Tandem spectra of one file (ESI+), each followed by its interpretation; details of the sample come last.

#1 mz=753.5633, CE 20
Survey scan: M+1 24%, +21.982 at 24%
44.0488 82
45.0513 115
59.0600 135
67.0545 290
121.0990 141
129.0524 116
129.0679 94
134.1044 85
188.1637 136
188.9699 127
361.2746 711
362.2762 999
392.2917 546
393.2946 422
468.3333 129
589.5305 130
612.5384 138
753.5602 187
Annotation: The ion is C43H79NO7P+. The selected precursor is its M+1 isotope peak. It comes off at 11.4 min.

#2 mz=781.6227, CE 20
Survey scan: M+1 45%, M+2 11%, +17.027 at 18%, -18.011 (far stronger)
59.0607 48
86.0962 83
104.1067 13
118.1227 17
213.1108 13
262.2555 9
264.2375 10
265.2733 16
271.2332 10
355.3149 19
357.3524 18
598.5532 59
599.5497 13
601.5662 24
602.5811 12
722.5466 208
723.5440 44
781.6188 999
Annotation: Likely the lipid SM 38:1;O2 (C43H87N2O6P, [M+Na]+). It comes off at 11.4 min.
Peak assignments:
781.6188 precursor
722.5466 C40H78NNaO6P+ (C3H9N lost)
357.3524 C26H45+
118.1227 C6H16NO+
104.1067 C5H14NO+
86.0962 C5H12N+
59.0607 C2H7N2+

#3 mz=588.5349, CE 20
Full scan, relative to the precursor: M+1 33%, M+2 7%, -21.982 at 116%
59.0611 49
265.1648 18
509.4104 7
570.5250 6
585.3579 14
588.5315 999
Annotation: The ion is C36H71NNaO3+. This ion alone may not settle the call. It comes off at 11.4 min.

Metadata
Study organism: Mesocricetus auratus
MS platform: Agilent 6545 QTOF
Sample metadata: material: Brain; chromatography: Reversed phase; Agilent InfinityLab Poroshell 120 EC-C18 (100 x 3mm,2.7um)
Study: Advanced Lipidomics Using UHPLC-ESI-QTOF-MS/MS Reveals Novel Lipids in Hibernating Syrian Hamsters
Repository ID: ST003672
